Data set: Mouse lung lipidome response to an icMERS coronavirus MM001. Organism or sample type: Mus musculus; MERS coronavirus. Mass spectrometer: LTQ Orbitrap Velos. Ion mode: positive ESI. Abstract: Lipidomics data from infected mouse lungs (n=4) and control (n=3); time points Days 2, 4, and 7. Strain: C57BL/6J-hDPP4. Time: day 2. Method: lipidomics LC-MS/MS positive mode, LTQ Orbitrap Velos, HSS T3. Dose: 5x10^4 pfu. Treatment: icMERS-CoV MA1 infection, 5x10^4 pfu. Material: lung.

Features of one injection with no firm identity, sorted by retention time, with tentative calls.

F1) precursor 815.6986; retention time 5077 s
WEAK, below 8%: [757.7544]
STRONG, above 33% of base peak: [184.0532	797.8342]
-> Tentatively the lipid SM 42:1;O2 (C47H95N2O6P, [M+H]+).

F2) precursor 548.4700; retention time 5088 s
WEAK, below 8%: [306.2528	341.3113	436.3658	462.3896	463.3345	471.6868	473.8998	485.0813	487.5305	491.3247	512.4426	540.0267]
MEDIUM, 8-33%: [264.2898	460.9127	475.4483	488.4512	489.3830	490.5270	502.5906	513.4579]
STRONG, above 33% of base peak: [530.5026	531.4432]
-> Neutral losses: NH3 to 531.4432, C2H4O2 to 488.4512.

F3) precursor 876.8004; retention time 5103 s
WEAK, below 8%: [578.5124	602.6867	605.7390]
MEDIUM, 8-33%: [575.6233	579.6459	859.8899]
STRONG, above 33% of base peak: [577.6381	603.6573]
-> Composition C55H106NO6+; not identified further. This scan alone may not settle the call.

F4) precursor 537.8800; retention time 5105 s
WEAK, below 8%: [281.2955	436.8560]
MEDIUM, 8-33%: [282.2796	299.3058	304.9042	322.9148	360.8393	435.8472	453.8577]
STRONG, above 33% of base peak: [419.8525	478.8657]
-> Likely inorganic or metal-containing ion.

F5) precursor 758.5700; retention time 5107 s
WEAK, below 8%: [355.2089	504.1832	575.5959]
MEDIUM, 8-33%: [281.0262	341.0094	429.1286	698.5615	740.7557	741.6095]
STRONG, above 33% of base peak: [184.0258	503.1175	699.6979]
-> Ion formula probably C42H81NO8P+.

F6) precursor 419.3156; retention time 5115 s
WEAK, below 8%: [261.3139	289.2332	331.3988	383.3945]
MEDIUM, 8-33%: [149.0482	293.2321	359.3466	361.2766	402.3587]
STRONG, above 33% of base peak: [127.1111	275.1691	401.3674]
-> Ion formula probably C26H43O4+. This scan alone may not settle the call. Much of the strong signal is not assigned to this ion.

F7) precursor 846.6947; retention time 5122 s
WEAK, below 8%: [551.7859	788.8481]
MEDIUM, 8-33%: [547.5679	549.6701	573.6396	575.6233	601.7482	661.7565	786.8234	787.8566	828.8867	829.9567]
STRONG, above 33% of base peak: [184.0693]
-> Ion formula probably C48H97NO8P+.

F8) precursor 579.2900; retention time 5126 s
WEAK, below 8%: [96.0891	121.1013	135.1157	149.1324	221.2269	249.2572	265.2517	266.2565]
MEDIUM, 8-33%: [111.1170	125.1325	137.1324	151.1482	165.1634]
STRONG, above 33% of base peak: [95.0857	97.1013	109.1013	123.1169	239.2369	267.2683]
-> Small ions: 151.1482 C11H19+, 137.1324 C10H17+, 125.1325 C9H17+, 123.1169 C9H15+, 121.1013 C9H13+, 111.1170 C8H15+, 109.1013 C8H13+, 97.1013 C7H13+, 95.0857 C7H11+.

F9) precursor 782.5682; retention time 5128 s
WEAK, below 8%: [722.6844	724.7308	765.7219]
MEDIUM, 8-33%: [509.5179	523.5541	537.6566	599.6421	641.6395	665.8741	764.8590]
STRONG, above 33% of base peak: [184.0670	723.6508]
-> Ion formula probably C44H81NO8P+. Much of the strong signal is not assigned to this ion.

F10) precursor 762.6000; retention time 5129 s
WEAK, below 8%: [185.0799 [C9H13O4+]	702.8528	704.6174	719.6991]
MEDIUM, 8-33%: [744.7513	745.8215]
STRONG, above 33% of base peak: [184.0972 [C9H14NO3+]]
-> Tentatively the lipid PC 34:0 (C42H84NO8P, [M+H]+).

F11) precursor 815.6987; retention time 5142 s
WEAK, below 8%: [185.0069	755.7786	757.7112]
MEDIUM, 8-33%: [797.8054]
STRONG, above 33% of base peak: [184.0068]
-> Ion formula probably C47H96N2O6P+.

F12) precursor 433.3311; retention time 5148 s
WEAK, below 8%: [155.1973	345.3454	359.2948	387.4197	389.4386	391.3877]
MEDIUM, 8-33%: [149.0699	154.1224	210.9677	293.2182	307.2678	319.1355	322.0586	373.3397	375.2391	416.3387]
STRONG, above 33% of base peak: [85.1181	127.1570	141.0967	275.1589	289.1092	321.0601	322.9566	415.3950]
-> Ion formula probably C27H45O4+. Much of the strong signal is not assigned to this ion.

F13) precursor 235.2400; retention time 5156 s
WEAK, below 8%: [132.1384 [C7H18NO+]]
STRONG, above 33% of base peak: [118.1228 [C6H16NO+]]
-> Ion formula probably C12H31N2O2+.

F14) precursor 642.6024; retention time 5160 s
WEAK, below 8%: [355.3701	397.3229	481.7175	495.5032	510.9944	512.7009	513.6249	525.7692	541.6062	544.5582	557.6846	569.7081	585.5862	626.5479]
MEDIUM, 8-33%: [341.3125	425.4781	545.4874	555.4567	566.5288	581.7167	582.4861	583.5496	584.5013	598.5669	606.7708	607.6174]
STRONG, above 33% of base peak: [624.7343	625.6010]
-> Ion formula probably C39H80NO5+.

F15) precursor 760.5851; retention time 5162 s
WEAK, below 8%: [185.0259	283.0928 [C10H20O7P+]	431.2906 [C23H44O5P+]	503.1827	504.2944	700.6652	743.7278]
MEDIUM, 8-33%: [281.0625	505.2489	742.7928]
STRONG, above 33% of base peak: [184.0275]
-> Ion formula probably C42H83NO8P+.

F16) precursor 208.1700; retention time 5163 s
WEAK, below 8%: [166.1226 [C10H16NO+ (loss of C3H6)]	166.1589 [C11H20N+ (loss of C2H2O)]	190.1593 [C13H20N+ (loss of H2O)]]
STRONG, above 33% of base peak: [208.1696 [C13H22NO+ precursor]]
-> Ion formula probably C13H22NO+.

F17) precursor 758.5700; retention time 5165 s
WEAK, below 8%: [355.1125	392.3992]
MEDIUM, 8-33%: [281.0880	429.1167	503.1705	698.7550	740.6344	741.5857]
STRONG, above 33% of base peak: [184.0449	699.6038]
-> Ion formula probably C42H81NO8P+.

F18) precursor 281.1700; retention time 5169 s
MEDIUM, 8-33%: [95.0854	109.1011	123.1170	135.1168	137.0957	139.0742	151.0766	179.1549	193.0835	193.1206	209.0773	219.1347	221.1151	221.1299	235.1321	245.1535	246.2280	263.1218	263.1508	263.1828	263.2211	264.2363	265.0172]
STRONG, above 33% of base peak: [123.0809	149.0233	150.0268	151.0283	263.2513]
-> Ion formula probably C14H26NaO4+. This spectrum alone may not be enough to confirm it.

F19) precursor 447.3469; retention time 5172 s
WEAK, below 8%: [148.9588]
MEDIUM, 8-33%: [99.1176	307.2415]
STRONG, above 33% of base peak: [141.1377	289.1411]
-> Small ions: 141.1377 C8H17N2+, 99.1176 C7H15+.
